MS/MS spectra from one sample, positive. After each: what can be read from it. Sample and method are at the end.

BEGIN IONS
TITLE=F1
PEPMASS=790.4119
383.2289 999
790.4130 865 C41H56N7O9+ precursor
229.1544 732 C11H21N2O3+
286.1764 273
261.1236 219 C14H17N2O3+
384.2316 205
233.1280 194 C13H17N2O2+
155.0818 159 C7H11N2O2+
530.2984 150 C27H40N5O6+
136.0758 124 C8H10NO+
120.0815 109 C8H10N+
408.1920 107
245.1270 104
230.1583 88
217.1327 76
337.2232 61
562.2647 52
252.1351 51 C12H18N3O3+
505.2442 51
627.3514 51
70.0665 48
390.1826 47 C23H24N3O3+
END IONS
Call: Likely CCC(C)C(NC(=O)C1CCCN1C(=O)CNC(=O)C1CCCN1C(=O)C(Cc1ccccc1)NC(=O)C1CCCN1C(=O)C(N)Cc1ccc(O)cc1)C(=O)O or a close isomer (C41H55N7O9, [M+H]+). Estimated probability 0.73. Retention time: 196 s.
Candidates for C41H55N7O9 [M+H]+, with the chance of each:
- 0.73 CCC(C)C(NC(=O)C1CCCN1C(=O)CNC(=O)C1CCCN1C(=O)C(Cc1ccccc1)NC(=O)C1CCCN1C(=O)C(N)Cc1ccc(O)cc1)C(=O)O
- 0.27 something else

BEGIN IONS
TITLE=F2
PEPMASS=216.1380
159.0685 999 C10H9NO+•
216.1382 501 C14H18NO+ precursor
172.0751 128 C11H10NO+ loss of C3H8
98.9764 107
160.0720 106
130.0657 91 C9H8N+ loss of C5H10O
158.0620 90
173.0778 42
131.0731 41
145.0506 40
120.0455 39
72.9383 37
162.0585 31
END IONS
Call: Tentatively 4-pentyl-1H-quinolin-2-one, CCCCCc1cc(=O)[nH]c2ccccc12 or a related isomer (C14H17NO, [M+H]+). Class: Quinolines and derivatives. A better scan would help confirm this. Estimated probability 0.52. Retention time: 224 s.

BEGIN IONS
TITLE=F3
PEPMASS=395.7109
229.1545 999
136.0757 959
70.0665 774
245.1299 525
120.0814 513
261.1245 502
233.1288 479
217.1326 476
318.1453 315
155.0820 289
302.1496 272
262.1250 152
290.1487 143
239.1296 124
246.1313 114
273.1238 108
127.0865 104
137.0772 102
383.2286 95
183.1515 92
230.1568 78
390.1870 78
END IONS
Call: Fragments with one fitting formula: 120.0814 C8H10N+. Commonly read as 120.0814 (phenylalanine immonium), though other structures fit. Retention time: 193 s.

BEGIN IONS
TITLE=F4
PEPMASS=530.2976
229.1538 999
155.0815 468 C7H11N2O2+
127.0874 223 C6H11N2O+
326.2082 223 C16H28N3O4+
230.1580 207
284.1404 140 C16H18N3O2+
171.0912 103 C11H11N2+
231.1625 96
217.1364 94
245.1283 94 C14H17N2O2+
70.0672 90
411.1707 60
371.2053 55
110.0611 50 C6H8NO+
392.2238 50 C25H30NO3+ loss of C2H10N4O3
505.9669 45
527.2606 44
290.0047 43
128.0900 42
462.2312 42
274.1599 41 C20H20N+
272.1331 41
END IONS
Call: Tentative composition C27H40N5O6+. Estimated probability 0.58. Retention time: 201 s.
Candidates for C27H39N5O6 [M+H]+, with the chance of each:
- 0.20 CCC(C)C(NC(=O)C1CCCN1C(=O)C(Cc1ccccc1)NC(=O)C1CCCN1C(=O)CN)C(=O)O
- 0.03 CC=C(NC(=O)C(C)N)C(=O)NC(Cc1ccccc1)C(=O)N1CCCC1C(=O)NC(CC(C)C)C(=O)O (in silico)
- 0.77 something else

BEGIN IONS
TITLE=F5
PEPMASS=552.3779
229.1542 999 C11H21N2O3+
211.1435 443
183.1487 352 C10H19N2O+
70.0671 174
324.2268 139
230.1546 137
552.3723 113 C28H50N5O6+ precursor
86.0969 107 C5H12N+
212.1479 104
196.1673 73
167.1553 72 C10H19N2+
195.1500 67 C11H19N2O+
184.1495 64
223.1451 59 C12H19N2O2+
337.2324 56
439.2862 53
215.1423 48
120.0792 46
302.1458 43 C11H20N5O5+
167.0813 42 C8H11N2O2+
342.2354 40 C12H32N5O6+
155.0788 39
END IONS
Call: Ion C28H50N5O6+, likely [M+H]+ of C28H49N5O6; structure open. Estimated probability 0.77. Retention time: 207 s.
Candidates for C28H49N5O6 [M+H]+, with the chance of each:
- 0.15 CC(C)CC(N)C(=O)N1CCCC1C(=O)NC(CC(C)C)C(=O)N1CCCC1C(=O)NC(CC(C)C)C(=O)O
- 0.03 CCC(C)C(N)C(=O)N1CCCC1C(=O)NC(C(=O)N1CCCC1C(=O)NC(C(=O)O)C(C)CC)C(C)CC (in silico)
- 0.82 something else

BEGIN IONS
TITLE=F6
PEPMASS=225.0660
179.0605 999 C12H7N2+ loss of CH2O2
180.0636 182
207.0544 131 C13H7N2O+ loss of H2O
153.0436 100
152.0471 99
98.9759 98
208.0580 52
130.0415 51
156.9732 50
84.0796 42
181.1642 40
177.0484 39
78.0356 37
197.0762 36
132.0436 34
137.9503 31
END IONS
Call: Likely phenazine-1-carboxylic acid, O=C(O)c1cccc2nc3ccccc3nc12 (C13H8N2O2, [M+H]+). A better scan would help confirm this. Estimated probability 0.78. Retention time: 227 s.
Candidates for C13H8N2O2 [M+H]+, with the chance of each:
- 0.78 phenazine-1-carboxylic acid, O=C(O)c1cccc2nc3ccccc3nc12
- 0.22 something else

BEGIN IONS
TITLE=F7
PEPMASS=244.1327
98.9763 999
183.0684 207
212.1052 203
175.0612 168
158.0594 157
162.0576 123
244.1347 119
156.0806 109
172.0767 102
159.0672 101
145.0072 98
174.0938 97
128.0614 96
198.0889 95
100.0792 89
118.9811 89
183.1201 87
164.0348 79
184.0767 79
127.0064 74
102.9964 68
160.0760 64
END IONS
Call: Ion C15H18NO2+, likely [M+H]+ of C15H17NO2; structure open. Retention time: 239 s.

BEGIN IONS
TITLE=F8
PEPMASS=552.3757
229.1557 999 C11H21N2O3+
211.1436 529 C11H19N2O2+
183.1475 272
230.1625 202 C9H20N5O2+
338.2074 184 C17H28N3O4+
342.2362 163 C12H32N5O6+
184.1542 159
230.1116 146
552.3824 144 C28H50N5O6+ precursor
70.0673 124
439.2950 91
534.3655 86 C28H48N5O5+ loss of H2O
159.0941 83
195.1173 83 C15H15+
372.8935 77
194.0916 76 C9H12N3O2+
528.2551 74
314.9798 72
116.9842 70
120.0795 70
168.0676 66
344.0016 66
END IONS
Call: Ion C28H50N5O6+, likely [M+H]+ of C28H49N5O6; structure open. Class: Carboxylic acids and derivatives. Estimated probability 0.84. Retention time: 214 s.
Candidates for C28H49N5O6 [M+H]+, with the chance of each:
- 0.20 CCC(C)C(N)C(=O)N1CCCC1C(=O)NC(C(=O)N1CCCC1C(=O)NC(C(=O)O)C(C)CC)C(C)CC (in silico)
- 0.06 CC(C)CC(N)C(=O)N1CCCC1C(=O)NC(CC(C)C)C(=O)N1CCCC1C(=O)NC(CC(C)C)C(=O)O
- 0.74 something else

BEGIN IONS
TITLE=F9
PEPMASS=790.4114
383.2285 999
790.4129 744 C41H56N7O9+ precursor
229.1548 618 C11H21N2O3+
286.1761 289
261.1235 234 C14H17N2O3+
155.0813 185 C7H11N2O2+
233.1279 172 C13H17N2O2+
384.2314 167
120.0815 121 C8H10N+
136.0762 119 C8H10NO+
530.2981 115
408.1914 97
230.1580 80
217.1333 69 C13H17N2O+
245.1283 67 C14H17N2O2+
562.2670 58
337.2240 50
70.0668 45
531.3013 44
505.2450 42
627.3518 41
390.1815 39
END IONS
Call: Likely CCC(C)C(NC(=O)C1CCCN1C(=O)CNC(=O)C1CCCN1C(=O)C(Cc1ccccc1)NC(=O)C1CCCN1C(=O)C(N)Cc1ccc(O)cc1)C(=O)O or a close isomer (C41H55N7O9, [M+H]+). Estimated probability 0.73. Retention time: 198 s.
Candidates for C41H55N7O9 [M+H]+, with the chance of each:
- 0.73 CCC(C)C(NC(=O)C1CCCN1C(=O)CNC(=O)C1CCCN1C(=O)C(Cc1ccccc1)NC(=O)C1CCCN1C(=O)C(N)Cc1ccc(O)cc1)C(=O)O
- 0.27 something else

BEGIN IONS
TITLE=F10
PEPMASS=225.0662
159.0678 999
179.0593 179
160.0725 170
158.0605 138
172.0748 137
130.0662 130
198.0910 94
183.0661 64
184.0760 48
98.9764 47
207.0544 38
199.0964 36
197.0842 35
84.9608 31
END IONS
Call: Ion formula C13H9N2O2+; adduct and structure open. Retention time: 231 s.

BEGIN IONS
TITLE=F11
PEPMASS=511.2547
255.1125 999 C15H15N2O2+
227.1170 411 C14H15N2O+
256.1194 177 C12H18NO5+
228.1205 159
229.1557 156 C11H21N2O3+
70.0676 141
284.1111 119 C11H16N4O5+•
137.0073 75
283.1117 75
257.1164 65
157.0965 61 C7H13N2O2+
131.0687 54
162.0545 48 C9H8NO2+
270.9212 45
417.0944 41
492.7393 41
397.0933 40
453.2627 38
314.1613 37
113.9861 36
183.1520 36
285.1062 36
END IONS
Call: Ion C27H35N4O6+, likely [M+H]+ of C27H34N4O6; structure open. A better scan would help confirm this. Estimated probability 0.90. Retention time: 225 s.

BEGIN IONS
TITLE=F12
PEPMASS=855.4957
360.1914 999
496.3130 331
397.2441 319
361.1945 201
855.4988 180 C43H67N8O10+ precursor
263.1388 175
298.1772 174
197.1283 117 C10H17N2O2+
497.3188 115
296.1982 85 C15H26N3O3+
468.3184 78
369.2514 69
459.2614 65
395.2652 59
199.1077 48 C9H15N2O3+
362.2001 48
398.2503 44
264.1436 35
478.3007 32
72.0822 30
END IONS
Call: Tentatively CC(C)C(NC(=O)C(NC(=O)C1CCCN1C(=O)C(N)C(C)O)C(C)C)C(=O)NC(C(=O)N1CCCC1C(=O)N1CCCC1C(=O)NC(Cc1ccccc1)C(=O)O)C(C)C or a related isomer (C43H66N8O10, [M+H]+). Class: Polypeptides. Estimated probability 0.61. Retention time: 197 s.
Candidates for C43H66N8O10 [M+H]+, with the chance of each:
- 0.61 CC(C)C(NC(=O)C(NC(=O)C1CCCN1C(=O)C(N)C(C)O)C(C)C)C(=O)NC(C(=O)N1CCCC1C(=O)N1CCCC1C(=O)NC(Cc1ccccc1)C(=O)O)C(C)C
- 0.39 something else

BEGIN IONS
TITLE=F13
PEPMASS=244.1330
158.0608 999 C10H8NO+ loss of C5H10O
159.0679 481 C10H9NO+•
172.0759 302 C11H10NO+ loss of C4H8O
98.9754 282
175.0627 256 C10H9NO2+•
212.1082 253 C14H14NO+ loss of CH4O
176.0717 168 C10H10NO2+ loss of C5H8
130.0652 165 C9H8N+ loss of C6H10O2
144.0443 162 C9H6NO+ loss of C6H12O
198.0907 159 C13H12NO+ loss of C2H6O
116.0513 155
197.0826 155 C13H11NO+•
183.0678 129 C12H9NO+•
196.0762 129 C13H10NO+ loss of C2H8O
146.0620 123
162.0555 121 C9H8NO2+ loss of C6H10
145.0499 82
132.0442 82 C8H6NO+ loss of C7H12O
160.0718 75
184.0726 74
174.0560 70 C10H8NO2+ loss of C5H10
210.0949 70
END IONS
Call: Ion C15H18NO2+, likely [M+H]+ of C15H17NO2; structure open. Class: Quinolines and derivatives. Estimated probability 0.76. Retention time: 237 s.

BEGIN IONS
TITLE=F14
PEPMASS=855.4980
360.1916 999
496.3137 375
397.2452 281
361.1960 243
298.1765 230
855.4955 155 C43H67N8O10+ precursor
263.1390 138 C14H19N2O3+
296.1974 103 C15H26N3O3+
497.3174 86
197.1281 81 C10H17N2O2+
478.3036 68
468.3200 65
398.2499 64
169.1349 58 C9H17N2O+
362.2007 56
459.2593 51
593.3676 49
199.1089 45 C9H15N2O3+
369.2482 44
379.2354 40
395.2669 37
280.1652 37
END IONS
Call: Tentatively CC(C)C(NC(=O)C(NC(=O)C1CCCN1C(=O)C(N)C(C)O)C(C)C)C(=O)NC(C(=O)N1CCCC1C(=O)N1CCCC1C(=O)NC(Cc1ccccc1)C(=O)O)C(C)C or a related isomer (C43H66N8O10, [M+H]+). Class: Polypeptides. Estimated probability 0.61. Retention time: 194 s.
Candidates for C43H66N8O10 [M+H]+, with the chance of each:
- 0.61 CC(C)C(NC(=O)C(NC(=O)C1CCCN1C(=O)C(N)C(C)O)C(C)C)C(=O)NC(C(=O)N1CCCC1C(=O)N1CCCC1C(=O)NC(Cc1ccccc1)C(=O)O)C(C)C
- 0.39 something else

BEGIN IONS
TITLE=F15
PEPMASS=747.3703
233.1280 999 C13H17N2O2+
261.1236 394 C14H17N2O3+
376.1859 224
234.1324 157
469.2434 132
86.0976 118 C5H12N+
377.1891 117
70.0665 113
279.1352 111
372.1935 108 C20H26N3O4+
116.0713 74 C5H10NO2+
470.2465 59
604.3134 46 C33H42N5O6+ loss of C6H9NO3
262.1273 46
632.3035 36
344.1920 34
231.1093 31
END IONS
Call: Ion C39H51N6O9+, likely [M+H]+ of C39H50N6O9; structure open. Estimated probability 0.83. Retention time: 219 s.

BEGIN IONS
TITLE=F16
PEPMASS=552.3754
229.1544 999 C11H21N2O3+
211.1448 566 C11H19N2O2+
183.1495 439 C10H19N2O+
70.0665 248 C4H8N+
324.2287 131 C17H30N3O3+
212.1480 108
261.1258 90
230.1585 86
86.0982 86
195.1462 85 C6H19N4O3+
196.1690 80 C12H22NO+
306.2208 78
155.0794 73
184.1542 71
342.2360 71 C12H32N5O6+
421.2754 70
98.0600 69 C5H8NO+
338.2063 69
360.1879 69 C14H26N5O6+ loss of C14H24
354.1284 67
302.1505 66 C16H20N3O3+
337.2271 64
END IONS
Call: Ion C28H50N5O6+, likely [M+H]+ of C28H49N5O6; structure open. Estimated probability 0.75. Retention time: 206 s.
Candidates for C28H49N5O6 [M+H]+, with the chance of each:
- 0.15 CC(C)CC(N)C(=O)N1CCCC1C(=O)NC(CC(C)C)C(=O)N1CCCC1C(=O)NC(CC(C)C)C(=O)O
- 0.03 CCC(C)C(N)C(=O)N1CCCC1C(=O)NC(C(=O)N1CCCC1C(=O)NC(C(=O)O)C(C)CC)C(C)CC (in silico)
- 0.82 something else

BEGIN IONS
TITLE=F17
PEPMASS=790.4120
383.2289 999
790.4126 878 C41H56N7O9+ precursor
229.1543 703 C11H21N2O3+
286.1759 338 C13H24N3O4+
261.1238 214 C14H17N2O3+
384.2319 213
233.1279 199 C13H17N2O2+
530.2978 171
120.0806 158 C8H10N+
155.0817 137 C7H11N2O2+
230.1580 113
408.1922 99
136.0755 97 C8H10NO+
217.1338 97 C13H17N2O+
245.1285 90 C14H17N2O2+
70.0669 63
505.2451 56
627.3526 52
562.2678 50 C30H36N5O6+
287.1787 48
252.1350 40
390.1832 38
END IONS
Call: Likely CCC(C)C(NC(=O)C1CCCN1C(=O)CNC(=O)C1CCCN1C(=O)C(Cc1ccccc1)NC(=O)C1CCCN1C(=O)C(N)Cc1ccc(O)cc1)C(=O)O or a close isomer (C41H55N7O9, [M+H]+). Estimated probability 0.73. Retention time: 194 s.
Candidates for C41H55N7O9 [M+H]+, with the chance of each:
- 0.73 CCC(C)C(NC(=O)C1CCCN1C(=O)CNC(=O)C1CCCN1C(=O)C(Cc1ccccc1)NC(=O)C1CCCN1C(=O)C(N)Cc1ccc(O)cc1)C(=O)O
- 0.27 something else

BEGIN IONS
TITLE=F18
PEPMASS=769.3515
769.3533 999 C39H50N6NaO9+ precursor
672.3024 72
673.3037 67
626.2997 34
674.3068 28
263.1393 27 C14H19N2O3+
233.1266 25
360.1948 25
513.2775 24
229.1559 23
509.2329 21
433.0094 20
449.1858 19
605.2194 19
143.0691 19
295.1150 18
301.1178 18
511.2493 18
555.2932 18
627.2975 18
493.0434 18
562.6928 18
END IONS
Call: Ion C39H50N6NaO9+, likely [M+Na]+ of C39H50N6O9; structure open. This ion alone may not settle the call. Estimated probability 0.81. Retention time: 219 s.

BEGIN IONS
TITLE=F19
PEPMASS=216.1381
159.0683 999 C10H9NO+•
216.1387 209 C14H18NO+ precursor
130.0660 134 C9H8N+ loss of C5H10O
172.0769 100 C11H10NO+ loss of C3H8
160.0714 98
158.0624 62
98.9750 53
184.0752 32
120.0462 30
END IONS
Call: Tentatively Pseudane V, CCCCCc1cc(=O)c2ccccc2[nH]1 (C14H17NO, [M+H]+). Class: Quinolines and derivatives. Estimated probability 0.54. Retention time: 221 s.
Candidates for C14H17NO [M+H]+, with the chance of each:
- 0.54 Pseudane V, CCCCCc1cc(=O)c2ccccc2[nH]1
- 0.10 2-isopentylquinoline-4-one, CC(C)CCc1cc(=O)c2ccccc2[nH]1
- 0.36 something else

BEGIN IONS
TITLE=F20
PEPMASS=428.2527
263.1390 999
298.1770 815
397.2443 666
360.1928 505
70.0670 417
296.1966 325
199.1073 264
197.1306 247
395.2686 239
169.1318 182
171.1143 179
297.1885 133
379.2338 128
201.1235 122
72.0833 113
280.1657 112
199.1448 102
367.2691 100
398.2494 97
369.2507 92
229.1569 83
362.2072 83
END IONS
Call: Mass differences fit C5H8 to 360.1928. Retention time: 193 s.

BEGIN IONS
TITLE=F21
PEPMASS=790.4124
383.2283 999
790.4117 844 C41H56N7O9+ precursor
229.1547 608 C11H21N2O3+
286.1751 317
384.2340 236
261.1237 217 C14H17N2O3+
233.1287 192 C13H17N2O2+
155.0826 162 C7H11N2O2+
120.0820 142 C8H10N+
530.2951 117
136.0757 104 C8H10NO+
245.1276 104
230.1569 104
217.1343 95 C13H17N2O+
408.1917 85
562.2669 84
70.0666 65
531.3028 51
337.2228 49
390.1831 48 C23H24N3O3+
399.2054 47
627.3512 41
END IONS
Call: Likely CCC(C)C(NC(=O)C1CCCN1C(=O)CNC(=O)C1CCCN1C(=O)C(Cc1ccccc1)NC(=O)C1CCCN1C(=O)C(N)Cc1ccc(O)cc1)C(=O)O or a close isomer (C41H55N7O9, [M+H]+). Estimated probability 0.73. Retention time: 193 s.
Candidates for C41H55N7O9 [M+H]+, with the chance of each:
- 0.73 CCC(C)C(NC(=O)C1CCCN1C(=O)CNC(=O)C1CCCN1C(=O)C(Cc1ccccc1)NC(=O)C1CCCN1C(=O)C(N)Cc1ccc(O)cc1)C(=O)O
- 0.27 something else

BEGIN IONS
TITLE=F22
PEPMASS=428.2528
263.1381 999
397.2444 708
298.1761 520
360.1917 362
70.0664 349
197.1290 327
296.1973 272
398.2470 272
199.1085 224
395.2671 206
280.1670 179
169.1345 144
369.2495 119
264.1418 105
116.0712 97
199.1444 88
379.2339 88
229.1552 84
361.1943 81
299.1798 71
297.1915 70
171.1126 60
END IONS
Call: Mass differences fit C5H8 to 360.1917. Fragments with one fitting formula: 169.1345 C9H17N2O+, 116.0712 C5H10NO2+, 70.0664 C4H8N+. Commonly read as 70.0664 (proline immonium), though other structures fit. Retention time: 195 s.

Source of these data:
Sample origin: Pseudomonas aeruginosa
Mass spectrometer: maXis
Run details: strain: PA14; method: Bruker maXis LC-MS/MS
Project: MIMB Feature Based Molecular Networking for Metabolite Annotation Sample Data
Tags: Pseudomonas aeruginosa
